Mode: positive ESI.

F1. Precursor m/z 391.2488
strong (>30%): 148.989 [C4H5O4S+] 167.000 [C4H7O5S+]
medium (5-30%): 88.969 [C2HO2S+] 130.979 [C4H3O3S+] 149.022
ID: Likely formula C20H38O5S ([M+H]+, ion C20H39O5S+). Confidence 0.88. Retention time: 10.9 min.
Possible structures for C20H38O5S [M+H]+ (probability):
  CCCCC(CC)COC(=O)CS(=O)CC(=O)OCC(CC)CCCC (in silico), p=13%
  bis(2-ethylhexyl) 2-hydroxysulfanylbutanedioate, CCCCC(CC)COC(=O)CC(SO)C(=O)OCC(CC)CCCC, p=4%
  something else, p=83%

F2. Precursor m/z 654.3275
strong (>30%): 337.022 [C11H15O8P2+] 525.177 [C25H35O8P2+ (C8H19N lost)] 581.239 [C29H43O8P2+ (C4H11N lost)] 637.301 [C33H51O8P2+ (NH3 lost)]
medium (5-30%): 83.049 [C5H7O+] 147.116 [C11H15+] 239.046 [C11H12O4P+] 393.084 [C15H23O8P2+] 469.115 [C21H27O8P2+ (C12H27N lost)]
weak (<5%): 95.085 [C7H11+]
ID: [M+NH4]+ of C33H50O8P2; best candidate, uncertain: CC(C)(C)c1ccc(OP2(=O)OCC3(CO2)COP(=O)(Oc2ccc(C(C)(C)C)cc2C(C)(C)C)OC3)c(C(C)(C)C)c1. Confidence 0.64. Retention time: 11.0 min.
Possible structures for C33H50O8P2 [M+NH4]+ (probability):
  CC(C)(C)c1ccc(OP2(=O)OCC3(CO2)COP(=O)(Oc2ccc(C(C)(C)C)cc2C(C)(C)C)OC3)c(C(C)(C)C)c1, p=64%
  something else, p=36%

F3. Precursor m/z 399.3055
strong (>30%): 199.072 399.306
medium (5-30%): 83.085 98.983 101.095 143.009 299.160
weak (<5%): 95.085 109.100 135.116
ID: Fragments with one fitting formula: 135.116 C10H15+, 109.100 C8H13+, 101.095 C6H13O+, 95.085 C7H11+, 83.085 C6H11+. Retention time: 11.0 min.

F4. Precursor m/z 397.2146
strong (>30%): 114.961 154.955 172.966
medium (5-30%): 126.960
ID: Tentative formulas, best first: C18H38O5PS+ (score 0.72, explains 95%). Top candidate: [M+H]+ of C18H37O5PS. Assuming C18H38O5PS+: assigned ions: 172.966 C2H6O5PS+, 154.955 C2H4O4PS+, 126.960 CH4O3PS+, 114.961 H4O3PS+. Retention time: 10.8 min.

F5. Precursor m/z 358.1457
strong (>30%): 156.044 246.021 [C7H13NNaO3S2+ (C8H16 lost)] 358.146 [precursor]
medium (5-30%): 317.242
weak (<5%): 90.055 [C3H8NO2+] 100.075 [C5H10NO+] 112.966 [C2H2NaO2S+] 225.091 [C10H18NaO2S+ (C5H11NOS lost)] 317.207
ID: Ion formula probably C15H29NNaO3S2+. Confidence 0.70. Retention time: 10.8 min.

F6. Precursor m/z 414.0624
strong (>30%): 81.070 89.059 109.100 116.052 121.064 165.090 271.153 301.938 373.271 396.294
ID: Fragments with one fitting formula: 165.090 C10H13O2+, 121.064 C8H9O+, 109.100 C8H13+, 89.059 C4H9O2+, 81.070 C6H9+. Retention time: 11.0 min.

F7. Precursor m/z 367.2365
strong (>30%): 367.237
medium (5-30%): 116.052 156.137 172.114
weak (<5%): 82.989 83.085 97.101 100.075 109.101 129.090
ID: Fragments with one fitting formula: 156.137 C9H18NO+, 129.090 C7H13O2+, 109.101 C8H13+, 100.075 C5H10NO+, 97.101 C7H13+, 83.085 C6H11+. Retention time: 10.9 min.

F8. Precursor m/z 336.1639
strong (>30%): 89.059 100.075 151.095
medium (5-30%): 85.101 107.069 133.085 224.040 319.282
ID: Tentative formulas, best first: C14H26NO8+ (score 0.13, explains 83%). Neutral losses: C8H13NO5 to 133.085. Fragments with one fitting formula: 151.095 C6H15O4+, 133.085 C6H13O3+, 107.069 C4H11O3+, 100.075 C5H10NO+, 89.059 C4H9O2+, 85.101 C6H13+. Retention time: 10.8 min.

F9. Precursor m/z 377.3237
strong (>30%): 85.101 [C6H13+] 89.059 103.075 [C5H11O2+] 135.020 153.030
medium (5-30%): 83.085 [C6H11+] 97.101 [C7H13+] 123.080 [C8H11O+] 133.085 139.147 [C10H19+]
ID: Likely formula C21H44O5 ([M+H]+, ion C21H45O5+). Class: Organooxygen compounds. Confidence 0.94. Retention time: 10.9 min.

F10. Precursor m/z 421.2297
strong (>30%): 146.981 [C2H5NaO4P+] 321.142 [C12H27NaO6P+ (C6H12O lost)] 421.230 [precursor]
medium (5-30%): 109.101 [C8H13+] 149.022 179.009 203.043 [C6H13NaO4P+] 221.054 [C6H15NaO5P+]
weak (<5%): 81.070 [C6H9+] 95.085 [C7H11+]
ID: [M+Na]+ of C18H39O7P, probably Tri(butoxyethyl)phosphate, CCCCOCCOP(=O)(OCCOCCCC)OCCOCCCC. Class: Organic phosphoric acids and derivatives. Confidence 0.77. Retention time: 10.6 min.
Possible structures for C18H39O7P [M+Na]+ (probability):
  Tri(butoxyethyl)phosphate, CCCCOCCOP(=O)(OCCOCCCC)OCCOCCCC, p=77%
  tris(6-hydroxyhexyl) phosphate, O=P(OCCCCCCO)(OCCCCCCO)OCCCCCCO, p=4%
  tris[2-(2-methylpropoxy)ethyl] phosphate, CC(C)COCCOP(=O)(OCCOCC(C)C)OCCOCC(C)C, p=4%
  something else, p=15%

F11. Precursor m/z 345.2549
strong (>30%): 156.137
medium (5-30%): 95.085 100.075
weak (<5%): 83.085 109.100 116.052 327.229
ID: Tentative formulas, best first: C18H37N2O2S+ (score 0.10, explains 88%). Fragments with one fitting formula: 156.137 C9H18NO+, 100.075 C5H10NO+, 95.085 C7H11+. Retention time: 11.0 min.

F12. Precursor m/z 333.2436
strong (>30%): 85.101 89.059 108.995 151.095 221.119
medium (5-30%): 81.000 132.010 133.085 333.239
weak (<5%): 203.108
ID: Fragments with one fitting formula: 133.085 C6H13O3+, 89.059 C4H9O2+, 85.101 C6H13+. Retention time: 10.8 min.

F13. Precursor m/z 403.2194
strong (>30%): 178.970 [C2H5NaO6P+]
medium (5-30%): 291.095 [C10H21NaO6P+ (C8H16 lost)] 403.221 [precursor]
ID: Ion formula probably C18H37NaO6P+. Confidence 0.69. Retention time: 10.6 min.
Possible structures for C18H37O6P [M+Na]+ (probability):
  2-[bis(2-ethylhexoxy)phosphoryloxy]acetic acid, CCCCC(CC)COP(=O)(OCC(=O)O)OCC(CC)CCCC, p=34%
  something else, p=66%

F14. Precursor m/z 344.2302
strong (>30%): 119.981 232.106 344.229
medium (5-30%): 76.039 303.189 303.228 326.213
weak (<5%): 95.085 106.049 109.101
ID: Fragments with one fitting formula: 109.101 C8H13+, 106.049 C3H8NO3+, 95.085 C7H11+, 76.039 C2H6NO2+. Retention time: 10.6 min.

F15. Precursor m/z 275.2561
strong (>30%): 85.101 [C6H13+ (C10H22O3 lost)] 89.059 107.070 [C4H11O3+ (C12H24 lost)]
ID: [M+H]+ of C16H34O3; probably 2-(2-dodecoxyethoxy)ethanol, CCCCCCCCCCCCOCCOCCO or a near isomer. Class: Organooxygen compounds. Confidence 0.76. Retention time: 10.8 min.
Possible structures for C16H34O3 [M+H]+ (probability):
  2-(2-dodecoxyethoxy)ethanol, CCCCCCCCCCCCOCCOCCO, p=76%
  something else, p=24%

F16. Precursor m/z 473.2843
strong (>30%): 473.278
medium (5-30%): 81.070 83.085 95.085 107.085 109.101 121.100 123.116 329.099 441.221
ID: Fragments with one fitting formula: 123.116 C9H15+, 121.100 C9H13+, 109.101 C8H13+, 107.085 C8H11+, 95.085 C7H11+, 83.085 C6H11+, 81.070 C6H9+. Retention time: 10.9 min.

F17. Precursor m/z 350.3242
strong (>30%): 89.059 151.095 [C6H15O4+ (C13H29N lost)]
medium (5-30%): 85.101 [C6H13+] 107.069 [C4H11O3+] 133.085 333.298 [C19H41O4+ (NH3 lost)]
ID: [M+NH4]+ of C19H40O4; a weak lead is 2-[2-(2-tridecoxyethoxy)ethoxy]ethanol, CCCCCCCCCCCCCOCCOCCOCCO or something close to it. Class: Organooxygen compounds. Confidence 0.57. Retention time: 10.8 min.
Possible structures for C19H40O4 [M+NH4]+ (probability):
  2-[2-(2-tridecoxyethoxy)ethoxy]ethanol, CCCCCCCCCCCCCOCCOCCOCCO, p=57%
  something else, p=43%

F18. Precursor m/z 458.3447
strong (>30%): 89.059 121.064 [C8H9O+] 133.085 165.090 [C10H13O2+] 315.178 [C16H27O6+ (C9H21N lost)]
medium (5-30%): 85.101 [C6H13+] 149.095 [C10H13O+] 209.116 [C12H17O3+] 291.230 441.318 [C25H45O6+ (NH3 lost)]
ID: [M+NH4]+ of C25H44O6; a weak lead is CCCCCCCCCc1ccc(OCCOCCOCCOCCOCCO)cc1 or something close to it. Class: Benzene and substituted derivatives. Confidence 0.51. Retention time: 10.6 min.
Possible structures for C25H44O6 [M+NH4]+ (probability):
  CCCCCCC(C)(C)c1ccc(OCCOCCOCCOCCOCCO)cc1, p=28%
  CCCCCCCCCc1ccc(OCCOCCOCCOCCOCCO)cc1, p=14%
  something else, p=58%

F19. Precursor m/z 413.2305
strong (>30%): 242.093 301.106 [C12H22NaO5S+ (C8H16 lost)] 413.230 [precursor]
medium (5-30%): 175.014 188.981 [C4H6NaO5S+]
weak (<5%): 95.085 [C7H11+] 109.100 [C8H13+] 127.111 [C8H15O+] 129.969 395.292
ID: Likely formula C20H38O5S ([M+Na]+, ion C20H38NaO5S+). Confidence 0.70. Retention time: 10.9 min.
Possible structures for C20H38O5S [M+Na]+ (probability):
  CCCCC(CC)COC(=O)CS(=O)CC(=O)OCC(CC)CCCC (in silico), p=11%
  something else, p=89%

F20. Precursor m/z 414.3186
strong (>30%): 89.059 121.064 [C8H9O+] 165.090 [C10H13O2+] 271.152 [C14H23O5+ (C9H21N lost)]
medium (5-30%): 85.101 [C6H13+] 93.069 [C7H9+] 133.085 177.111 209.116 [C12H17O3+] 397.292 [C23H41O5+ (NH3 lost)]
ID: Likely formula C23H40O5 ([M+NH4]+, ion C23H44NO5+). Confidence 1.00. Retention time: 10.6 min.
Possible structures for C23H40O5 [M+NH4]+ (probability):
  CCCCCCC(C)(C)c1ccc(OCCOCCOCCOCCO)cc1, p=30%
  something else, p=70%

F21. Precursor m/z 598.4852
strong (>30%): 131.106 [C7H15O2+]
medium (5-30%): 89.059 95.085 [C7H11+] 129.090 [C7H13O2+] 145.121 [C8H17O2+] 149.116 [C7H17O3+] 203.163 [C11H23O3+] 221.173 [C11H25O4+] 275.219 [C15H31O4+] 293.229 [C15H33O5+]
ID: Ion formula probably C31H68NO9+. Confidence 0.69. Retention time: 11.0 min.

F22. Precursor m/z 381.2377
strong (>30%): 98.983 [H4O4P+] 138.978 [C2H4O5P+] 156.989 [C2H6O6P+]
medium (5-30%): 110.983 [CH4O4P+]
ID: Likely formula C18H37O6P ([M+H]+, ion C18H38O6P+). Confidence 0.88. Retention time: 10.7 min.
Possible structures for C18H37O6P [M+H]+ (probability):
  CCCCCCCCCCCCCCCCOC(=O)COP(=O)(O)O (in silico), p=8%
  2-[hexadecoxy(hydroxy)phosphoryl]oxyacetic acid, CCCCCCCCCCCCCCCCOP(=O)(O)OCC(=O)O, p=3%
  something else, p=89%

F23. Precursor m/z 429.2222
strong (>30%): 189.015 [C8H6NaO4+] 301.139 [C16H22NaO4+ (C7H12O2 lost)] 429.216
medium (5-30%): 95.085 [C7H11+] 129.090 [C7H13O2+] 169.082 [C7H14NaO3+] 169.119 [C8H18NaO2+] 171.004 317.098 [C15H18NaO6+ (C8H16 lost)] 317.134 [C16H22NaO5+ (C7H12O lost)]
ID: Likely formula C23H34O6 ([M+Na]+, ion C23H34NaO6+). Confidence 0.76. Retention time: 11.0 min.
Possible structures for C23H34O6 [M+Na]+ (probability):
  CCCCCCCCOC(=O)c1ccccc1C(=O)OCC1(CC)COCOC1, p=10%
  something else, p=90%

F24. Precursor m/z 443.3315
strong (>30%): 443.333 [precursor]
medium (5-30%): 81.069 [C6H9+] 83.085 [C6H11+] 93.069 [C7H9+] 95.085 [C7H11+] 107.085 [C8H11+] 109.101 [C8H13+] 119.085 [C9H11+] 121.100 [C9H13+] 149.132 [C11H17+]
ID: Ion formula probably C23H48NaO6+. Another ion of the same compound would help confirm this. Confidence 0.60. Retention time: 11.0 min.

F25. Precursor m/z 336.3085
strong (>30%): 89.059 151.095 [C6H15O4+ (C12H27N lost)]
medium (5-30%): 85.101 [C6H13+] 107.069 [C4H11O3+] 133.085 319.282 [C18H39O4+ (NH3 lost)]
ID: [M+NH4]+ of C18H38O4; probably Triethylene Glycol Monododecyl Ether, CCCCCCCCCCCCOCCOCCOCCO or a near isomer. Class: Organooxygen compounds. Confidence 0.72. Retention time: 10.7 min.
Possible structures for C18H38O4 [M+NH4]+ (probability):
  Triethylene Glycol Monododecyl Ether, CCCCCCCCCCCCOCCOCCOCCO, p=72%
  2-[2-[2-(10-methylundecoxy)ethoxy]ethoxy]ethanol, CC(C)CCCCCCCCCOCCOCCOCCO, p=6%
  2-[2-[2-(3-methylundecoxy)ethoxy]ethoxy]ethanol, CCCCCCCCC(C)CCOCCOCCOCCO, p=5%
  2-[2-[2-(9-methylundecoxy)ethoxy]ethoxy]ethanol, CCC(C)CCCCCCCCOCCOCCOCCO, p=4%
  2-[2-[2-(5-methylundecoxy)ethoxy]ethoxy]ethanol, CCCCCCC(C)CCCCOCCOCCOCCO, p=3%
  something else, p=10%

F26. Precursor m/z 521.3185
strong (>30%): 185.114 [C8H18NaO3+] 409.194 [C16H35NaO8P+ (C8H16 lost)] 521.318 [precursor]
medium (5-30%): 146.981 [C2H5NaO4P+] 191.007 [C4H9NaO5P+] 247.069 [C8H17NaO5P+] 265.079 [C8H19NaO6P+] 321.141 [C12H27NaO6P+]
weak (<5%): 95.085 [C7H11+] 109.100 [C8H13+]
ID: Ion formula probably C24H51NaO8P+. Confidence 0.50. Retention time: 10.9 min.

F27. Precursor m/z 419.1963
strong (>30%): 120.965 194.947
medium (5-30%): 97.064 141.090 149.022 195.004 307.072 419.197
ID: Fragments with one fitting formula: 141.090 C8H13O2+, 97.064 C6H9O+. Retention time: 10.8 min.

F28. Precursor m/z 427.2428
strong (>30%): 427.240 [precursor]
medium (5-30%): 167.103 [C8H16NaO2+] 189.015 [C8H6NaO4+] 301.139 [C16H22NaO4+ (C8H14O lost)] 315.118 [C16H20NaO5+ (C8H16 lost)]
weak (<5%): 81.070 [C6H9+] 95.085 [C7H11+] 107.085 [C8H11+] 109.100 [C8H13+] 123.116 [C9H15+]
ID: Ion formula probably C24H36NaO5+. Confidence 0.60. Retention time: 10.9 min.

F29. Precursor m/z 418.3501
strong (>30%): 89.059 95.085 [C7H11+] 109.101 [C8H13+] 135.116 [C10H15+] 153.126 [C10H17O+] 163.132 [C8H19O3+] 191.178 [C14H23+]
medium (5-30%): 83.085 [C6H11+] 107.085 [C8H11+] 121.100 [C9H13+]
ID: Likely formula C23H44O5 ([M+NH4]+, ion C23H48NO5+). Confidence 0.77. Retention time: 11.0 min.

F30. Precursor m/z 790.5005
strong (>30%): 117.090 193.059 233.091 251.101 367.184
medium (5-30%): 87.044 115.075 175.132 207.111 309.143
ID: Fragments with one fitting formula: 117.090 C6H13O2+, 115.075 C6H11O2+, 87.044 C4H7O2+. Retention time: 10.6 min.

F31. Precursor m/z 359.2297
strong (>30%): 134.981 [CH5NaO4P+] 247.106 [C9H21NaO4P+ (C8H16 lost)] 359.230 [precursor]
ID: Likely formula C17H37O4P ([M+Na]+, ion C17H37NaO4P+). Confidence 0.79. Retention time: 10.6 min.
Possible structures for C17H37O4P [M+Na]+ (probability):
  methyl bis(2,4,4-trimethylpentyl) phosphate, COP(=O)(OCC(C)CC(C)(C)C)OCC(C)CC(C)(C)C, p=10%
  methyl dioctyl phosphate, CCCCCCCCOP(=O)(OC)OCCCCCCCC, p=4%
  methyl dioctan-2-yl phosphate, CCCCCCC(C)OP(=O)(OC)OC(C)CCCCCC, p=3%
  something else, p=83%

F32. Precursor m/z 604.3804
strong (>30%): 87.044 [C4H7O2+] 177.126 [C12H17O+] 207.100 [C12H15O3+] 263.162 [C16H23O3+]
medium (5-30%): 121.064 [C8H9O+] 163.074 [C10H11O2+] 219.137 [C14H19O2+]
weak (<5%): 604.388
ID: [M+NH4]+ of C34H50O8, probably Cc1cc(CCC(=O)OCCOCCOCCOC(=O)CCc2cc(C)c(O)c(C(C)(C)C)c2)cc(C(C)(C)C)c1O. Class: Benzene and substituted derivatives. Confidence 0.85. Retention time: 10.8 min.
Possible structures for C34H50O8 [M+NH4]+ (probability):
  Cc1cc(CCC(=O)OCCOCCOCCOC(=O)CCc2cc(C)c(O)c(C(C)(C)C)c2)cc(C(C)(C)C)c1O, p=85%
  something else, p=15%

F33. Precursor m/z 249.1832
strong (>30%): 150.067 [C9H10O2+•] 161.095 [C11H13O+ (C5H12O lost)]
medium (5-30%): 118.077 133.064 [C9H9O+ (C7H16O lost)] 133.100 [C10H13+ (C6H12O2 lost)] 160.124 [C12H16+•] 176.118 [C12H16O+•] 249.183 [precursor]
ID: Likely formula C16H24O2 ([M+H]+, ion C16H25O2+). Confidence 0.85. Retention time: 10.8 min.

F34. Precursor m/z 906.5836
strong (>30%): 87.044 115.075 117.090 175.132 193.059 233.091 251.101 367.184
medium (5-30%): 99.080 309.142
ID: Fragments with one fitting formula: 117.090 C6H13O2+, 115.075 C6H11O2+, 99.080 C6H11O+, 87.044 C4H7O2+. Retention time: 10.9 min.

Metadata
Source given for the study: environmental samples
Acquired on: Q Exactive
Preparation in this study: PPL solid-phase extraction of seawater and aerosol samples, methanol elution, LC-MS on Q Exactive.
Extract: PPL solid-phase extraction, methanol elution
Time: bloom 2B
Study: IIN - MART2018 Sea Spray Aerosol
